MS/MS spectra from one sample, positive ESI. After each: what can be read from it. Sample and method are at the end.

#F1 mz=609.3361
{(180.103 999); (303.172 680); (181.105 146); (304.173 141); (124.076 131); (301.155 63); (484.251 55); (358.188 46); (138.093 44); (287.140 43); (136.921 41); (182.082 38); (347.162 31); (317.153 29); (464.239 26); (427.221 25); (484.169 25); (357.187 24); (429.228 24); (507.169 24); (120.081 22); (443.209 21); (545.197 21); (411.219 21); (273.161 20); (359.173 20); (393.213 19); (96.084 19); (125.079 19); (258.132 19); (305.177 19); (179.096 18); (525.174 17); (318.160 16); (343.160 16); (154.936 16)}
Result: Tentative composition C33H45N4O7+. This scan alone may not settle the call. Retention 4.5 min.
Peaks: 180.103 C10H14NO2+; 124.076 C7H10NO+

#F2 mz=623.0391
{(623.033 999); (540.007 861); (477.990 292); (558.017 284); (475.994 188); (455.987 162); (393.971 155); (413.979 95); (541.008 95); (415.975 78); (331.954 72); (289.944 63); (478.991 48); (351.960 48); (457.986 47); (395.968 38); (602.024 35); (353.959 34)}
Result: Likely inorganic or metal-containing ion. This scan alone may not settle the call. Retention 4.4 min.

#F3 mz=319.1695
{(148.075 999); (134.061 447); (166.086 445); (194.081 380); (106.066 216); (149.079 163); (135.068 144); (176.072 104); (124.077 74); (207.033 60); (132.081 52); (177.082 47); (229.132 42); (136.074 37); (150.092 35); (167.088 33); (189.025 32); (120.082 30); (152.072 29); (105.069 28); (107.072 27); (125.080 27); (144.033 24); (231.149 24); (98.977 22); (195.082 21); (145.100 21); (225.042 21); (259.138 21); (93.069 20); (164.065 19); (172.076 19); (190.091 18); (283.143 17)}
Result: Ion C17H23N2O4+, likely [M+H]+ of C17H22N2O4; structure open. Retention 3.9 min.
Peaks: 229.132 C14H17N2O+ loss of C3H6O3; 194.081 C10H12NO3+ loss of C7H11NO; 176.072 C10H10NO2+ loss of C7H13NO2; 166.086 C9H12NO2+ loss of C8H11NO2; 148.075 C9H10NO+ loss of C8H13NO3; 134.061 C8H8NO+ loss of C9H15NO3; 132.081 C9H10N+ loss of C8H13NO4; 124.077 C7H10NO+ loss of C10H13NO3; 106.066 C7H8N+

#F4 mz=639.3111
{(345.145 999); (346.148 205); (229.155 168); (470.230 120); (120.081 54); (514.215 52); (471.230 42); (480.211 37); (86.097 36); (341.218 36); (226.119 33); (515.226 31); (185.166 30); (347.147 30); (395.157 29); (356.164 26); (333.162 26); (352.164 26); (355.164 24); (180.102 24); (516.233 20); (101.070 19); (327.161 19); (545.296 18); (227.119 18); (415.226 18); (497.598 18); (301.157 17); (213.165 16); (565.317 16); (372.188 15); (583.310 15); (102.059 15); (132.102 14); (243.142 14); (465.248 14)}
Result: Ion C33H43N4O9+, likely [M+H]+ of C33H42N4O9; structure open. Likely class: Tetrapyrroles and derivatives. This scan alone may not settle the call. Retention 4.1 min.
Peaks: 120.081 C8H10N+

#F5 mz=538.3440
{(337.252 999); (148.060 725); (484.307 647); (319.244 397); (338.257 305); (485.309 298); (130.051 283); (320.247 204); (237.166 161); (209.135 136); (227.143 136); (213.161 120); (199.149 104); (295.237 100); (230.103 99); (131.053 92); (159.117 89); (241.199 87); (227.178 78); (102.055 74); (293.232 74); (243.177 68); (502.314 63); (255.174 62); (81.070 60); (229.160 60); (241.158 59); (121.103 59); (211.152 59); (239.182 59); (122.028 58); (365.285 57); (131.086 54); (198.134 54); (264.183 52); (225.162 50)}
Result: Ion formula C29H48NO8+; adduct and structure open. Likely class: Steroids and steroid derivatives. Retention 4.7 min.
Peaks: 502.314 C29H44NO6+ loss of 2 H2O; 484.307 C29H42NO5+ loss of 3 H2O; 319.244 C17H35O5+; 293.232 C15H33O5+; 255.174 C18H23O+; 241.158 C17H21O+; 237.166 C11H25O5+; 230.103 C10H16NO5+; 229.160 C16H21O+; 227.178 C17H23+; 227.143 C16H19O+; 225.162 C17H21+; 213.161 C16H21+; 209.135 C9H21O5+; 199.149 C15H19+; 159.117 C12H15+; 148.060 C5H10NO4+; 131.086 C10H11+; 130.051 C5H8NO3+; 102.055 C4H8NO2+; 81.070 C6H9+

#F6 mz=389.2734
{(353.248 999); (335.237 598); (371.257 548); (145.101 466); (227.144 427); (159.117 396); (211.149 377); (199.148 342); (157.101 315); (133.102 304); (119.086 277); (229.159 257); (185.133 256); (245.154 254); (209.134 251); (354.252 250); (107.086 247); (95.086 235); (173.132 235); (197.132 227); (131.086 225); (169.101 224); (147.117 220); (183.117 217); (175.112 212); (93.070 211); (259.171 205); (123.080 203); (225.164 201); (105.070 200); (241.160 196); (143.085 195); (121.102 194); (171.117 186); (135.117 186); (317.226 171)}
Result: Likely CC(CCC(=O)O)C1CCC2C3C(O)C(O)C4CC(O)CCC4(C)C3CC(O)C12C or a close isomer (C24H40O6, [M+H-2H2O]+). Likely class: Steroids and steroid derivatives. Retention 4.6 min.
Candidates, with the chance of each: 3beta,7alpha,12alpha-Trihydroxychol-5-en-24-oic Acid, CC(CCC(=O)O)C1CCC2C3C(O)C=C4CC(O)CCC4(C)C3CC(O)C12C as [M+H-H2O]+ (0.11); CC(CCC(=O)O)C1CCC2C3C(O)C(O)C4CC(O)CCC4(C)C3CC(O)C12C as [M+H-2H2O]+ (0.05); CC(CCC(=O)O)C1CCC2C3C(=O)C(O)C4CC(O)CCC4(C)C3CCC12C as [M+H-H2O]+ (0.04); something else (0.80)
Peaks: 371.257 C24H35O3+ loss of H2O; 353.248 C24H33O2+ loss of 2 H2O; 335.237 C24H31O+ loss of 3 H2O; 317.226 C24H29+ loss of H8O4; 259.171 C17H23O2+ loss of C7H14O2; 245.154 C16H21O2+ loss of C8H16O2; 241.160 C17H21O+ loss of C7H16O3; 229.159 C16H21O+ loss of C8H16O3; 227.144 C16H19O+ loss of C8H18O3; 225.164 C17H21+ loss of C7H16O4; 211.149 C16H19+ loss of C8H18O4; 199.148 C15H19+ loss of C9H18O4; 197.132 C15H17+ loss of C9H20O4; 185.133 C14H17+; 183.117 C14H15+; 175.112 C12H15O+; 173.132 C13H17+; 171.117 C13H15+; 169.101 C13H13+; 159.117 C12H15+; 157.101 C12H13+; 147.117 C11H15+; 145.101 C11H13+; 143.085 C11H11+; 135.117 C10H15+; 133.102 C10H13+; 131.086 C10H11+; 123.080 C8H11O+; 121.102 C9H13+; 119.086 C9H11+; 107.086 C8H11+; 105.070 C8H9+; 95.086 C7H11+; 93.070 C7H9+

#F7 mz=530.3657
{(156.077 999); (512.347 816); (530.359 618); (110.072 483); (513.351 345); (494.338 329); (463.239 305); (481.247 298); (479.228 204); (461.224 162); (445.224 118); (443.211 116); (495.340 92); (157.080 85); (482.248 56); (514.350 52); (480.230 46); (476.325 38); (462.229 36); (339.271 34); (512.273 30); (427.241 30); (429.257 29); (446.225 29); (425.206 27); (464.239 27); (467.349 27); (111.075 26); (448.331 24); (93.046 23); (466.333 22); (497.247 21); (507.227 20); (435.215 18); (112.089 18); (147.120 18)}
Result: Tentatively His-CDCA, CC(CCC(=O)NC(Cc1cnc[nH]1)C(=O)O)C1CCC2C3C(O)CC4CC(O)CCC4(C)C3CCC12C or a related isomer (C30H47N3O5, [M+H]+). This scan alone may not settle the call. Retention 4.7 min.
Candidates for C30H47N3O5 [M+H]+, with the chance of each: His-CDCA, CC(CCC(=O)NC(Cc1cnc[nH]1)C(=O)O)C1CCC2C3C(O)CC4CC(O)CCC4(C)C3CCC12C (0.17); His-DCA, CC(CCC(=O)NC(Cc1cnc[nH]1)C(=O)O)C1CCC2C3CCC4CC(O)CCC4(C)C3CC(O)C12C (0.03); something else (0.80)
Peaks: 530.359 precursor; 512.347 C30H46N3O4+ loss of H2O; 494.338 C30H44N3O3+ loss of 2 H2O

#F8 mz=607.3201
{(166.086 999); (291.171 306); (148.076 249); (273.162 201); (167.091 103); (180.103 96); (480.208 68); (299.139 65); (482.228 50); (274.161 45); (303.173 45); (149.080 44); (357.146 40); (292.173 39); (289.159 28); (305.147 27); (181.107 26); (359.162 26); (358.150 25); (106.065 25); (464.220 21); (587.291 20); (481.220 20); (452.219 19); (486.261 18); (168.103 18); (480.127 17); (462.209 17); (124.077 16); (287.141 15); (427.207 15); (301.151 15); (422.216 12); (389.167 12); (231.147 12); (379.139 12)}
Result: Tentative composition C33H43N4O7+. Likely class: Tetrapyrroles and derivatives. This scan alone may not settle the call. Retention 4.8 min.
Peaks: 480.208 C26H30N3O6+ loss of C7H13NO; 303.173 C22H23O+; 274.161 C13H24NO5+; 273.162 C21H21+; 180.103 C10H14NO2+; 166.086 C9H12NO2+; 148.076 C9H10NO+

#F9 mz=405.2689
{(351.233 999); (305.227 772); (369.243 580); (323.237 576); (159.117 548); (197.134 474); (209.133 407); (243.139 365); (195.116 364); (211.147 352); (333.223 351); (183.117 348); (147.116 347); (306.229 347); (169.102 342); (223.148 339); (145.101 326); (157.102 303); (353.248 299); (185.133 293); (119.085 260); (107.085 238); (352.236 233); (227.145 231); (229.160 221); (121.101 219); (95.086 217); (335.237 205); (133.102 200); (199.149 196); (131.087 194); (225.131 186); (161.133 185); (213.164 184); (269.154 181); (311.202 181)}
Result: Likely 3a-7,12-diketo-cholanic-acid, CC(CCC(=O)O)C1CCC2C3C(=O)CC4CC(O)CCC4(C)C3CC(=O)C12C or a close isomer (C24H36O5, [M+H]+). Likely class: Steroids and steroid derivatives. Retention 4.7 min.
Candidates for C24H36O5 [M+H]+, with the chance of each: 3a-7,12-diketo-cholanic-acid, CC(CCC(=O)O)C1CCC2C3C(=O)CC4CC(O)CCC4(C)C3CC(=O)C12C (0.44); CC(CCC(=O)O)C1CC(=O)C2=C3CCC4CC(O)CCC4(C)C3CC(O)C21C (0.05); CC12CCC(O)CC1CC(=O)C1(C)C2CC(=O)C2(C)C(CCCC(=O)O)CCC21 (0.05); 3alpha-Hydroxy-11,12-dioxo-5beta-cholan-24-oic Acid, CC(CCC(=O)O)C1CCC2C3CCC4CC(O)CCC4(C)C3C(=O)C(=O)C12C (0.04); 2beta,3beta-Dihydroxy-6-oxo-5alpha-chol-7-en-24-oic acid, CC(CCC(=O)O)C1CCC2C3=CC(=O)C4CC(O)C(O)CC4(C)C3CCC21C (0.03); something else (0.39)
Peaks: 369.243 C24H33O3+ loss of 2 H2O; 351.233 C24H31O2+ loss of 3 H2O; 333.223 C24H29O+ loss of H8O4; 323.237 C23H31O+ loss of CH6O4; 311.202 C21H27O2+ loss of C3H10O3; 243.139 C16H19O2+ loss of C8H18O3; 229.160 C16H21O+ loss of C8H16O4; 213.164 C16H21+ loss of C8H16O5; 211.147 C16H19+ loss of C8H18O5; 209.133 C16H17+ loss of C8H20O5; 199.149 C15H19+; 195.116 C15H15+; 185.133 C14H17+; 183.117 C14H15+; 169.102 C13H13+; 161.133 C12H17+; 159.117 C12H15+; 147.116 C11H15+; 145.101 C11H13+; 133.102 C10H13+; 131.087 C10H11+; 121.101 C9H13+; 119.085 C9H11+; 107.085 C8H11+; 95.086 C7H11+

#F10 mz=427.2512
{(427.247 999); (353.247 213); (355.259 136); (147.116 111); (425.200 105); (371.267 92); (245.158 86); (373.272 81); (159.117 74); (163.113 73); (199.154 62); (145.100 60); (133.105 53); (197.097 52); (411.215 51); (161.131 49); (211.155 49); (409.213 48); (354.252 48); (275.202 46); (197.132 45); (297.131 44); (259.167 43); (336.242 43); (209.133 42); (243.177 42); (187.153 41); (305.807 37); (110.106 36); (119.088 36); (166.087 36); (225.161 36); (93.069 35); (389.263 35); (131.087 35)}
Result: Tentative composition C24H36NaO5+. Another ion of the same compound would help confirm this. Retention 4.7 min.

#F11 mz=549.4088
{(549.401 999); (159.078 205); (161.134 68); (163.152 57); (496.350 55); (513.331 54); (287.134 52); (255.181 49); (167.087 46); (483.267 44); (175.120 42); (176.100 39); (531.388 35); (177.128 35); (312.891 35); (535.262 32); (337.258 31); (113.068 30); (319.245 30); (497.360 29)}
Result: Tentatively Arg-DCA, CC(CCC(=O)NC(CCCNC(=N)N)C(=O)O)C1CCC2C3CCC4CC(O)CCC4(C)C3CC(O)C12C or a related isomer (C30H52N4O5, [M+H]+). This scan alone may not settle the call. Retention 4.7 min.
Peaks: 549.401 precursor; 531.388 C30H51N4O4+ loss of H2O; 496.350 C30H46N3O3+ loss of 2 H2O + NH3; 337.258 C18H33N4O2+; 255.181 C12H23N4O2+; 177.128 C12H17O+; 176.100 C6H14N3O3+

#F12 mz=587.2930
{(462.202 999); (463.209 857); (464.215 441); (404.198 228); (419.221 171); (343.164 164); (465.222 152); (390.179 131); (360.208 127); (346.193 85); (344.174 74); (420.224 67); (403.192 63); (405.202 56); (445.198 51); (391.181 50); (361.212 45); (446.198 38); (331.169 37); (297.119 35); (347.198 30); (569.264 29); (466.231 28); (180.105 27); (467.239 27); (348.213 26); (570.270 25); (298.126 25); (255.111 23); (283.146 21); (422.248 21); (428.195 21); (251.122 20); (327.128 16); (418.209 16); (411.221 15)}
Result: Tentative composition C33H39N4O6+. Likely class: Tetrapyrroles and derivatives. Retention 4.7 min.
Candidates for C33H38N4O6 [M+H]+, with the chance of each: C=CC1=C(C)C(=O)NC1=CC1=NC(=Cc2[nH]c(CC3NC(=O)C(CC)=C3C)c(C)c2CCC(=O)O)C(CCC(=O)O)=C1C (in silico) (0.10); something else (0.90)
Peaks: 463.209 C28H31O6+ loss of C5H8N4; 445.198 C28H29O5+ loss of C5H10N4O; 344.174 C22H22N3O+

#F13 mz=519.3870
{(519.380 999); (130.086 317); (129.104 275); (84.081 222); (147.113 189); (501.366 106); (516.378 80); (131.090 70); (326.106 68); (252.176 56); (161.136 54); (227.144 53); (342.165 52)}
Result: Ion C30H51N2O5+, likely [M+H]+ of C30H50N2O5; structure open. Likely class: Steroids and steroid derivatives. Retention 4.4 min.
Candidates for C30H50N2O5 [M+H]+, with the chance of each: CC(CCC(=O)NC(CCCCN)C(=O)O)C1CCC2C3C(=O)CC4CC(O)CCC4(C)C3CCC12C (in silico) (0.11); CC(CCC(=O)NC(CCCCN)C(=O)O)C12CCC3C4C(O)CC5CC(O)CCC5(C)C4CCC31C2 (0.03); something else (0.86)
Peaks: 519.380 precursor; 501.366 C30H49N2O4+ loss of H2O; 227.144 C16H19O+; 147.113 C6H15N2O2+; 130.086 C6H12NO2+; 84.081 C5H10N+

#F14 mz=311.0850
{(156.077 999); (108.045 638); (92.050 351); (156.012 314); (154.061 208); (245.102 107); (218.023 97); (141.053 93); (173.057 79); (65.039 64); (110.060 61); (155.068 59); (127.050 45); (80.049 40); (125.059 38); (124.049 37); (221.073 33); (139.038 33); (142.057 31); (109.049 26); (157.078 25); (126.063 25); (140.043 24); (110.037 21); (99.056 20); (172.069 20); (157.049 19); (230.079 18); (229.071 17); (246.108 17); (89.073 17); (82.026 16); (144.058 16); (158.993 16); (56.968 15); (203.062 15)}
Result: [M+H]+ of C12H14N4O4S; best candidate, uncertain: Sulfadimethoxine, COc1cc(NS(=O)(=O)c2ccc(N)cc2)nc(OC)n1. This scan alone may not settle the call. Retention 3.9 min.
Candidates for C12H14N4O4S [M+H]+, with the chance of each: Sulfadimethoxine, COc1cc(NS(=O)(=O)c2ccc(N)cc2)nc(OC)n1 (0.63); Sulfadoxine, COc1ncnc(NS(=O)(=O)c2ccc(N)cc2)c1OC (0.06); sulphamoprine, COc1cc(OC)nc(NS(=O)(=O)c2ccc(N)cc2)n1 (0.05); something else (0.26)
Peaks: 245.102 C12H13N4O2+ loss of H2O2S; 218.023 C6H8N3O4S+ loss of C6H7N; 156.012 C6H6NO2S+ loss of C6H9N3O2; 154.061 C6H8N3O2+ loss of C6H7NO2S; 127.050 C5H7N2O2+ loss of C7H8N2O2S; 110.060 C6H8NO+; 108.045 C6H6NO+; 92.050 C6H6N+; 80.049 C5H6N+; 65.039 C5H5+

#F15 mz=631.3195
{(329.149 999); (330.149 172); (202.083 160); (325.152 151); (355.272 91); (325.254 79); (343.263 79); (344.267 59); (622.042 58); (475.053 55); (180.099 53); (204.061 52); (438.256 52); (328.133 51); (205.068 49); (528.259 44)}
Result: Tentative composition C33H44N4NaO7+. Another ion of the same compound would help confirm this. Retention 4.5 min.

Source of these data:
Species: Homo sapiens
Mass spectrometer: maXis
Preparation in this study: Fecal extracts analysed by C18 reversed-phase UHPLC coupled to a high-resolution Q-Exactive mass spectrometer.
Material: feces
Clinical group: Crohn's disease
Dataset: IBD Severity Part 2 Human Samples
Keywords: Human, IBD, Fecal, Serum
